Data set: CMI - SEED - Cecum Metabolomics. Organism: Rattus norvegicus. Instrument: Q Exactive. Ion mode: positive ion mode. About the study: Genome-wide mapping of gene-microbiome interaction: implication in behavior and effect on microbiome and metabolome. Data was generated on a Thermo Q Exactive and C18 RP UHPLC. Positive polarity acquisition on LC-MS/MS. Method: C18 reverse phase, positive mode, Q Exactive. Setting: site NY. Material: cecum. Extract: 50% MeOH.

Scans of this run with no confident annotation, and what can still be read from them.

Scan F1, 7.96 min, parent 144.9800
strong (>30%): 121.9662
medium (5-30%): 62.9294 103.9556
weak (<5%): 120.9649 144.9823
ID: Likely inorganic or metal-containing ion. This scan alone may not settle the call. (p = 0.78)

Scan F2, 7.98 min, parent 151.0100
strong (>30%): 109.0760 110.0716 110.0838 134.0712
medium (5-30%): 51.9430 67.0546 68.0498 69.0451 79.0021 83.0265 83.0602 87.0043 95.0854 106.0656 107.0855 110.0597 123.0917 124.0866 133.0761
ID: No annotation.

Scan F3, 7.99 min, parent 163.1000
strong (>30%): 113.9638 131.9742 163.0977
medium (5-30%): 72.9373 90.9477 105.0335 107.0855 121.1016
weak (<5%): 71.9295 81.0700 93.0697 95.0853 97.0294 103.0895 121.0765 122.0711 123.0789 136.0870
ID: Low-mass fragments fit 121.1016 C9H13+, 107.0855 C8H11+.

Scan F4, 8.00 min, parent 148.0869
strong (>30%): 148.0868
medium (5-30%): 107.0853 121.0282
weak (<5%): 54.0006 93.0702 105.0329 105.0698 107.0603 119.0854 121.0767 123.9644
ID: The ion is C8H10N3+. This scan alone may not settle the call.

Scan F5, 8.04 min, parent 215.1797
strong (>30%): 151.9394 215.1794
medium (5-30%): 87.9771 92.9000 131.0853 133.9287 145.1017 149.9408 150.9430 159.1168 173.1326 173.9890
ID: The ion is C16H23+. This scan alone may not settle the call.

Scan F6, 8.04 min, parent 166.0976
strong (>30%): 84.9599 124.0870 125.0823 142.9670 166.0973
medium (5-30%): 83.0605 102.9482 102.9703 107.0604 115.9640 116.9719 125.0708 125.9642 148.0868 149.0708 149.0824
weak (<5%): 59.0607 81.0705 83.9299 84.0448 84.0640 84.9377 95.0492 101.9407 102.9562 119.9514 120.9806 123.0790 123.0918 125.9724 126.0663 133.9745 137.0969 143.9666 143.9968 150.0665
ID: Likely formula C8H11N3O ([M+H]+, ion C8H12N3O+).

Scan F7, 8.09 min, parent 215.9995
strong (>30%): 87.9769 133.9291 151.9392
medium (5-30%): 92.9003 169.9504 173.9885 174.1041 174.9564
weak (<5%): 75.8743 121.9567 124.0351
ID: Likely inorganic or metal-containing ion. (p = 0.80)

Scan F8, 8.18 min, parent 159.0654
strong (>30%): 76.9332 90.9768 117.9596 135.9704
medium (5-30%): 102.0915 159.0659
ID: Likely inorganic or metal-containing ion. (p = 0.80)

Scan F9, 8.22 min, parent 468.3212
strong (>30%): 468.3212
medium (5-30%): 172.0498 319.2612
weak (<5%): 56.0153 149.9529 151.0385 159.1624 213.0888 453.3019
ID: Ranked ion formulas (unconfirmed): C28H42N3O3+ (score 0.14, explains 73%).

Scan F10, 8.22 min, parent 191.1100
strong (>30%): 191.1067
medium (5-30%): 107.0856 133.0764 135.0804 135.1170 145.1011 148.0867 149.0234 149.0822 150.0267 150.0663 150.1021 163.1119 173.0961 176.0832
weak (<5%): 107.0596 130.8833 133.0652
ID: Not annotated.

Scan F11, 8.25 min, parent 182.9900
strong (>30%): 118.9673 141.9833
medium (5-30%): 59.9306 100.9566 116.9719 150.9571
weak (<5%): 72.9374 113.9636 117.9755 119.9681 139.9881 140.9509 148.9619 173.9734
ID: Likely inorganic or metal-containing ion. (p = 0.80)

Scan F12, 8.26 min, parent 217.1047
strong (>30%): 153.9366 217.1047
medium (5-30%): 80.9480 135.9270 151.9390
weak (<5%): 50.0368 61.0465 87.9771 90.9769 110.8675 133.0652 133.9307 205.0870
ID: Likely inorganic or metal-containing ion. (p = 0.80)

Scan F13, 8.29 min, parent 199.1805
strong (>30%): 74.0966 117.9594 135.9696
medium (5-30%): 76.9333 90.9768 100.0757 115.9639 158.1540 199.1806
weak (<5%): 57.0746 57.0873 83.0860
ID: Likely formula C11H22N2O ([M+H]+, ion C11H23N2O+).

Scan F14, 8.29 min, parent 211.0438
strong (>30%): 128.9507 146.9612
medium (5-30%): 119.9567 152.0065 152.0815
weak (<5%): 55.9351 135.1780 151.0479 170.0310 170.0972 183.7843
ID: Likely inorganic or metal-containing ion. (p = 0.80)

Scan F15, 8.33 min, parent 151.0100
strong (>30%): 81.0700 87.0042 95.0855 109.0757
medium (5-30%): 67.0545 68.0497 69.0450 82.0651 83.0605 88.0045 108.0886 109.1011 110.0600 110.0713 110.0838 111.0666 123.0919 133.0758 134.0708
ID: Not annotated.

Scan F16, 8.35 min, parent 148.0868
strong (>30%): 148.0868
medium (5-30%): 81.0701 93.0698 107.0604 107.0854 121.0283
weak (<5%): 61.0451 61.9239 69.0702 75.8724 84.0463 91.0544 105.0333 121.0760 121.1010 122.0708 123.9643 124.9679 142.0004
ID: The ion is C8H10N3+.
